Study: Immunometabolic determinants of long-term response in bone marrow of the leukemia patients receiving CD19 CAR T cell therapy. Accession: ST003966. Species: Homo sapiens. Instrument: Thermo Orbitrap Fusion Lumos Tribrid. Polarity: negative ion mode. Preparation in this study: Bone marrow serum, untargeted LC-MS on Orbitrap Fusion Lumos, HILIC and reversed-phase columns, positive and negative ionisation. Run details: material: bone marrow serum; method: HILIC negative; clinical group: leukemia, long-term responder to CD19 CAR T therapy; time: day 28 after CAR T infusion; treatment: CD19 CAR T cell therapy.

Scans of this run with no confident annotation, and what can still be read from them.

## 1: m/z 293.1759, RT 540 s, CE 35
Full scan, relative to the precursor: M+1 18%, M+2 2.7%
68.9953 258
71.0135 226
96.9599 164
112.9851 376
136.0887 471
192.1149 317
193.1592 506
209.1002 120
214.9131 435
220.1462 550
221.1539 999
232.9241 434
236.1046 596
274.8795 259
Likely CC(C)(C)C1=CC(O)(CCC(=O)O)C=C(C(C)(C)C)C1=O or a close isomer (C17H26O4, [M-H]-). Likely class: Prenol lipids.
Candidates for C17H26O4 [M-H]-, with the chance of each: CC(C)(C)C1=CC(O)(CCC(=O)O)C=C(C(C)(C)C)C1=O 0.42; other 0.58
Assigned peaks: 236.1046 C13H16O4-•; 221.1539 C14H21O2- (C3H4O2 lost); 220.1462 C14H20O2-•; 193.1592 C13H21O- (C4H4O3 lost); 192.1149 C12H16O2-•; 136.0887 C9H12O-•; 71.0135 C3H3O2-

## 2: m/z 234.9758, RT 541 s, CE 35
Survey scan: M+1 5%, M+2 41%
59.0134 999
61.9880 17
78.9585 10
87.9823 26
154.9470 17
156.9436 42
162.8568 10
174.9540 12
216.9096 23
Low-mass fragments fit 59.0134 C2H3O2-. Formula candidates: C6H4ClN2O6- (score 0.20, explains 64%). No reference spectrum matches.

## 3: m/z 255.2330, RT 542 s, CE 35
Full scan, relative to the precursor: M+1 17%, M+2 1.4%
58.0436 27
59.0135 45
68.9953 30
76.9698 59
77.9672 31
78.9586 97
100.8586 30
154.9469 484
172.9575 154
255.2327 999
The ion is C16H31O2-.

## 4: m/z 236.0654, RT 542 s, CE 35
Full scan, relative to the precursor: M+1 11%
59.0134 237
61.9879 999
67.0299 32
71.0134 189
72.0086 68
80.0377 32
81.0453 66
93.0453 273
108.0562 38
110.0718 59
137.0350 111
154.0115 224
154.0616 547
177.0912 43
Best ion formula, uncertain: C8H11N3NaO4-. Likely class: Carboxylic acids and derivatives. This ion alone may not settle the call.
Assigned peaks: 154.0616 C6H8N3O2- (C2H3NaO2 lost); 154.0115 C4H5NNaO4- (C4H6N2 lost); 137.0350 C6H5N2O2- (C2H6NNaO2 lost); 110.0718 C5H8N3- (C3H3NaO4 lost); 93.0453 C5H5N2- (C3H6NNaO4 lost); 81.0453 C4H5N2- (C4H6NNaO4 lost); 72.0086 C2H2NO2- (C6H9N2NaO2 lost); 71.0134 C3H3O2- (C5H8N3NaO2 lost); 59.0134 C2H3O2- (C6H8N3NaO2 lost)

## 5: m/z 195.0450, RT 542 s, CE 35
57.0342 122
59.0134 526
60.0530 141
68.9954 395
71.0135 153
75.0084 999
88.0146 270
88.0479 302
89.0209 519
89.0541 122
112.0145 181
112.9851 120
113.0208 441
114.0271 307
Best ion formula, uncertain: C5H11N2O4S-. The call may need more than this one scan. Much of the strong signal is not assigned to this ion. The spectrum may be mixed.

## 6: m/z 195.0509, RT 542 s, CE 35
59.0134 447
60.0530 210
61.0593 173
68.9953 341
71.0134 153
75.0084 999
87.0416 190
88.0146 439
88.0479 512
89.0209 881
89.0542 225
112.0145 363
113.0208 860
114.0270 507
Tentatively Gluconic acid, O=C(O)C(O)C(O)C(O)C(O)CO or a related isomer (C6H12O7, [M-H]-). Much of the strong signal is not assigned to this ion. The spectrum may be mixed.

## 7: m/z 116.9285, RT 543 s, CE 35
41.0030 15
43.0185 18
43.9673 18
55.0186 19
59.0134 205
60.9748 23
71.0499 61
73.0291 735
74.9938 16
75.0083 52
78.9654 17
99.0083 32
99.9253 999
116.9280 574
Reads as inorganic or metal-containing ion. This scan alone may not settle the call.

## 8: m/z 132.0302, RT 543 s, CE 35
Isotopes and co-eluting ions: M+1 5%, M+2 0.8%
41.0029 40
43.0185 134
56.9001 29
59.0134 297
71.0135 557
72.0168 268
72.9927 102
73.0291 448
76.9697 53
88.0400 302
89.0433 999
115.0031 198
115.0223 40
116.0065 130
C4H6NO4-; most likely C4H7NO4 as [M-H]-. No structure assigned.
Candidates for C4H7NO4 [M-H]-, with the chance of each: Aspartic acid, NC(CC(=O)O)C(=O)O 0.36; 4-amino-2-hydroxy-4-oxobutanoic acid, NC(=O)CC(O)C(=O)O 0.04; other 0.60
Assigned peaks: 115.0031 C4H3O4- (NH3 lost); 88.0400 C3H6NO2- (CO2 lost); 73.0291 C3H5O2- (CHNO2 lost); 72.9927 C2HO3- (C2H5NO lost); 71.0135 C3H3O2- (CH3NO2 lost); 59.0134 C2H3O2- (C2H3NO2 lost); 43.0185 C2H3O- (C2H3NO3 lost)
